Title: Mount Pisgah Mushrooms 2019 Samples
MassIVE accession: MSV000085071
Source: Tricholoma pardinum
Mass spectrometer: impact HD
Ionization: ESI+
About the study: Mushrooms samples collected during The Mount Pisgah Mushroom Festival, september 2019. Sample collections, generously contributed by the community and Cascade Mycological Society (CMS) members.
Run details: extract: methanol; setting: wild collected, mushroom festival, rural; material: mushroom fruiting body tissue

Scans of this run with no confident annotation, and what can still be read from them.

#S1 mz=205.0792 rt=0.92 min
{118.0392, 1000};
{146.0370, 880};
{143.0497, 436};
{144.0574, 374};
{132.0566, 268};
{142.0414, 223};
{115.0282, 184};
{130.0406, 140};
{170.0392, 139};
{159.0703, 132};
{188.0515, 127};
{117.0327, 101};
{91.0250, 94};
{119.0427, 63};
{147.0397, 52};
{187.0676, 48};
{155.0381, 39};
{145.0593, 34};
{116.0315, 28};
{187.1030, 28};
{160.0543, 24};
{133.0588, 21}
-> Precursor loses NH3 to 188.0515.

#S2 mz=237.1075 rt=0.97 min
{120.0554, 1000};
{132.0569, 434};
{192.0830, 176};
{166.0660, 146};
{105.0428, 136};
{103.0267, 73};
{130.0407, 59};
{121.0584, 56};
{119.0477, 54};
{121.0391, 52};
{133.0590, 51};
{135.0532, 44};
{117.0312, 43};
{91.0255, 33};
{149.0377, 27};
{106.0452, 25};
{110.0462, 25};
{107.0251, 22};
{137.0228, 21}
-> Small ions: 120.0554 C6H6N3+.

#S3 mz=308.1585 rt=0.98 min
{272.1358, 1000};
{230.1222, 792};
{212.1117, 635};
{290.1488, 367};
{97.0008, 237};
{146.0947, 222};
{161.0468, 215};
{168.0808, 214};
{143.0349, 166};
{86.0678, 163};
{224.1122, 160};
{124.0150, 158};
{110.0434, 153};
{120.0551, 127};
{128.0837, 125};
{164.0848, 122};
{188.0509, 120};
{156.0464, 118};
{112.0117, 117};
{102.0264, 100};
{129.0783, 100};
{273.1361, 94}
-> Precursor loses 2 H2O to 272.1358. Small ions: 120.0551 C6H6N3+.

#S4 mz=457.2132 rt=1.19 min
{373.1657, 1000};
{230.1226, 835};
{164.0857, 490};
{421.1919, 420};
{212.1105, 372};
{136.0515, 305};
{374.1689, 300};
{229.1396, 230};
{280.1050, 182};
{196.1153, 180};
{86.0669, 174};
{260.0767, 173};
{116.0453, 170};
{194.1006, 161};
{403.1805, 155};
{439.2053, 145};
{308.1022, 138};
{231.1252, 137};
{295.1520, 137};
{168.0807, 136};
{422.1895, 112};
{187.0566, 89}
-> Precursor loses 2 H2O to 421.1919, 3 H2O to 403.1805.

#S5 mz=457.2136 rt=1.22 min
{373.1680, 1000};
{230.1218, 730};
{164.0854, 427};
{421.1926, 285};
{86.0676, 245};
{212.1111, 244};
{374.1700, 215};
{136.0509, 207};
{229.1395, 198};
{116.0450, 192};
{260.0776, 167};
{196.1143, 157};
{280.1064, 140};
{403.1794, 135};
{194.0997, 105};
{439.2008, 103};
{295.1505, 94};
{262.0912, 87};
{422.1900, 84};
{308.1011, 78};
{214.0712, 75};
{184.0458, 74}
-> Precursor loses H2O to 439.2008, 2 H2O to 421.1926, 3 H2O to 403.1794.

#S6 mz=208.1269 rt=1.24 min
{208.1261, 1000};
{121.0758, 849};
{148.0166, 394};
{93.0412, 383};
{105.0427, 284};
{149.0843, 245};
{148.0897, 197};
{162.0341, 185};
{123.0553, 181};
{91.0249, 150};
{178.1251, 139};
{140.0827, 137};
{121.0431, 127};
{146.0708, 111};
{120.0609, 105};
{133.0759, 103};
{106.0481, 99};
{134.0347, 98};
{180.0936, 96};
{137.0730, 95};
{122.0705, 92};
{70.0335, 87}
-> Not annotated.

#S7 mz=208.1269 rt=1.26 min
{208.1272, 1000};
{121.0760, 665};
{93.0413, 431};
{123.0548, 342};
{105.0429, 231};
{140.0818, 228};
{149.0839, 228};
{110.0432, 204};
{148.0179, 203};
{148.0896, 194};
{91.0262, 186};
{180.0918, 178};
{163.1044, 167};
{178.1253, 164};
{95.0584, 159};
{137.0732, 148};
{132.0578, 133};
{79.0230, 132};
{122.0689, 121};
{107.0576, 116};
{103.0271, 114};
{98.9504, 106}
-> Precursor loses CH3NO to 163.1044.

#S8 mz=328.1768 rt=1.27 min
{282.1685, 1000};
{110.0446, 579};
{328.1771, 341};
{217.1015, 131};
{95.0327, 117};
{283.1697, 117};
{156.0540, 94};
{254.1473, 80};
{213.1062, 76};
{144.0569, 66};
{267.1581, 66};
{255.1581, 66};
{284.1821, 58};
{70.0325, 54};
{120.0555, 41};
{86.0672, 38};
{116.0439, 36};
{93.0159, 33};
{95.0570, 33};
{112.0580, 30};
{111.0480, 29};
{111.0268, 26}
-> Formula candidates: C16H26NO6+, score 0.83. The first would be C16H25NO6 as [M+H]+. Under C16H26NO6+: peaks explained: 282.1685 C15H24NO4+, 267.1581 C15H23O4+, 255.1581 C14H23O4+, 110.0446 C2H8NO4+.

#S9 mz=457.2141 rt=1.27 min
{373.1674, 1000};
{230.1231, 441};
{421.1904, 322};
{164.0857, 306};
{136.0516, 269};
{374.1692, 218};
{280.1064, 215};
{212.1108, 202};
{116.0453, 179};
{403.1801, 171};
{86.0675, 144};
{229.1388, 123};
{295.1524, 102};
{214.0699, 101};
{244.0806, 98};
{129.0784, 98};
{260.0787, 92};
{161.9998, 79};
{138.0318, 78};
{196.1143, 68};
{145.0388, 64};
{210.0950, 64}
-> Precursor loses 2 H2O to 421.1904, 3 H2O to 403.1801.

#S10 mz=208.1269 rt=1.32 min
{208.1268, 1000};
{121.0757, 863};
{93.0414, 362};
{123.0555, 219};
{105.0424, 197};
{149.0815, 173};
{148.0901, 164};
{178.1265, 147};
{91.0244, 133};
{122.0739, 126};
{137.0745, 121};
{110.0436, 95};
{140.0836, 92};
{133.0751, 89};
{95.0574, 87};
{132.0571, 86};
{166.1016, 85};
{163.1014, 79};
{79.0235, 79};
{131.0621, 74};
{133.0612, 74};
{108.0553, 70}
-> Unassigned.

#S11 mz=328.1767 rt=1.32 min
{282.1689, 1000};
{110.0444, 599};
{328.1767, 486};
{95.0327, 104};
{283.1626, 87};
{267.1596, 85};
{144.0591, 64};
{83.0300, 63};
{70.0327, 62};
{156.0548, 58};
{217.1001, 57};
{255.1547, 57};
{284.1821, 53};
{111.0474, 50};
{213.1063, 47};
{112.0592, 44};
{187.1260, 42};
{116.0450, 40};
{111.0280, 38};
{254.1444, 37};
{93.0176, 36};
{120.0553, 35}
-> Formula candidates: C16H26NO6+, score 0.95. The first would be C16H25NO6 as [M+H]+. Under C16H26NO6+: assigned ions: 282.1689 C15H24NO4+, 267.1596 C15H23O4+, 110.0444 C2H8NO4+.

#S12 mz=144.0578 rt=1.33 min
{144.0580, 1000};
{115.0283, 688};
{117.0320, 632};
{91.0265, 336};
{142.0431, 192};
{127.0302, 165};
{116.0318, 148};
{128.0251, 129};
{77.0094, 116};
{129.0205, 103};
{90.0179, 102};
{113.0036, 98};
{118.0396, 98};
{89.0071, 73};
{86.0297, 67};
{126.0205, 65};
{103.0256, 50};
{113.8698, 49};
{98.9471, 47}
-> Precursor loses NH3 to 127.0302.

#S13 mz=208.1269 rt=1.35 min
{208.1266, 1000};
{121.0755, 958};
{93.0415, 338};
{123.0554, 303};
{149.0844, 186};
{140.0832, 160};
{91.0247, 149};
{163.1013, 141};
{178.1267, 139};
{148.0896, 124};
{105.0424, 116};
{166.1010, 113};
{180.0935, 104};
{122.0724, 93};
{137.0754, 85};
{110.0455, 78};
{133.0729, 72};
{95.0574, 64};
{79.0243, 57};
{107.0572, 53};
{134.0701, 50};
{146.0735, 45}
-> Not annotated.

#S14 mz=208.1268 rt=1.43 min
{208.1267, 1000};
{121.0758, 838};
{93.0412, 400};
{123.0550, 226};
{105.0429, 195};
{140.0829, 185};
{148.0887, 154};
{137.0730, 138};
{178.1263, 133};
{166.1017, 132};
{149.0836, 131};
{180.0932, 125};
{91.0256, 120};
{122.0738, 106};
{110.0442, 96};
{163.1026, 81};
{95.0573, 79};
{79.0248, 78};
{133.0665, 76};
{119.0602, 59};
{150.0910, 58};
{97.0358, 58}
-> No annotation.

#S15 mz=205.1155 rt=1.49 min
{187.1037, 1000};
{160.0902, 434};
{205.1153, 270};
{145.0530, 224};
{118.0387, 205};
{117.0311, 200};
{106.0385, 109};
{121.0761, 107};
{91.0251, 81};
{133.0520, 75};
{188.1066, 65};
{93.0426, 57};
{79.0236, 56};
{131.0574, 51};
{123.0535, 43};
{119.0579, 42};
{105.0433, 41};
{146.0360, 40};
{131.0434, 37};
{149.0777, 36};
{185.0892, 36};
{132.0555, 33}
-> Precursor loses H2O to 187.1037.

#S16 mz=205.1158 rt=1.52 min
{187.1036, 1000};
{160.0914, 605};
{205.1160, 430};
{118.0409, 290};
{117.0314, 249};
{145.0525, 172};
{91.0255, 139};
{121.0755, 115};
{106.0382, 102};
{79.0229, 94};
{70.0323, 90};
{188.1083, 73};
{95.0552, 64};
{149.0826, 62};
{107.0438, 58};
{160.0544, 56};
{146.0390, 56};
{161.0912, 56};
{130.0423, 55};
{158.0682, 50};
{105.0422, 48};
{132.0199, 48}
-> Precursor loses H2O to 187.1036.

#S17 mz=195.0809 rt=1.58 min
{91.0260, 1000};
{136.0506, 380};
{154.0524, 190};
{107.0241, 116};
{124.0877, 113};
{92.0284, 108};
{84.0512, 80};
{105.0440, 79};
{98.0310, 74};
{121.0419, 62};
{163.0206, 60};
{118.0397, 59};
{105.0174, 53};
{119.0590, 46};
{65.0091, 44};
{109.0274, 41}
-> Unassigned.

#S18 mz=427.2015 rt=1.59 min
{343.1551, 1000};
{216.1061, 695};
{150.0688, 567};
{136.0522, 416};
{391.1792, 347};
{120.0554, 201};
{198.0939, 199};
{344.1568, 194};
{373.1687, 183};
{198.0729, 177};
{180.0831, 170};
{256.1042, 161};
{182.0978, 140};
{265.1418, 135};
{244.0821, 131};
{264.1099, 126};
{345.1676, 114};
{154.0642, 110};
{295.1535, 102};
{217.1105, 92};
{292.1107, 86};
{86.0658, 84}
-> Precursor loses 2 H2O to 391.1792, 3 H2O to 373.1687. Small ions: 120.0554 C6H6N3+.

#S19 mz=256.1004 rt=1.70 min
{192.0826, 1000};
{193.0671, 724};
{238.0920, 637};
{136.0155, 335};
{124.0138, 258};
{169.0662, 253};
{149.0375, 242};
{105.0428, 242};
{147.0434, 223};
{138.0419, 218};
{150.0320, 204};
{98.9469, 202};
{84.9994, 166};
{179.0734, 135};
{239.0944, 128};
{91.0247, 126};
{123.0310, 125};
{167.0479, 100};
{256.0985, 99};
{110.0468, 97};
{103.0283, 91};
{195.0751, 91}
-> Precursor loses CH2O2 + H2O to 192.0826.

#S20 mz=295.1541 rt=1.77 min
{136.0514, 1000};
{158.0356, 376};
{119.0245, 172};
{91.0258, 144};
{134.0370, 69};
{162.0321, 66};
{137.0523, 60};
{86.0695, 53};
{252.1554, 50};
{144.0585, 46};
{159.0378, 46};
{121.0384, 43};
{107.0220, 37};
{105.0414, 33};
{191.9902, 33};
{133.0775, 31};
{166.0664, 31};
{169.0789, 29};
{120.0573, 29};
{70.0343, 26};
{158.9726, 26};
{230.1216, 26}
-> Formula candidates: C16H23O5+, score 0.26.

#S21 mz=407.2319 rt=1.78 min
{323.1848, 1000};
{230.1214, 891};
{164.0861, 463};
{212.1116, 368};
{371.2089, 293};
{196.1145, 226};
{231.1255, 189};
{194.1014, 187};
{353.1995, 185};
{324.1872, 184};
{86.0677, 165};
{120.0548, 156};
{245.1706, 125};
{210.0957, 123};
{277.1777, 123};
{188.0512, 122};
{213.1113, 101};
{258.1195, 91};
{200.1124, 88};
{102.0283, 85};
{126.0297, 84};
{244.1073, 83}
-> Precursor loses 2 H2O to 371.2089, 3 H2O to 353.1995. Small ions: 120.0548 C6H6N3+.

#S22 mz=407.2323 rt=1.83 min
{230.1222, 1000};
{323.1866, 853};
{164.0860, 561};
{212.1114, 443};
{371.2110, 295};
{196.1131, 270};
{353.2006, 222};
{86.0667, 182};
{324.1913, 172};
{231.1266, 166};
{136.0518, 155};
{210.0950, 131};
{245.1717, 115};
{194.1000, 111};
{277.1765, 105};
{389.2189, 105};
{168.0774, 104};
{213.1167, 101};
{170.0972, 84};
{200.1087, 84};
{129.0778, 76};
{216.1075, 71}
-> Precursor loses 2 H2O to 371.2110, 3 H2O to 353.2006. Small ions: 170.0972 C12H12N+.
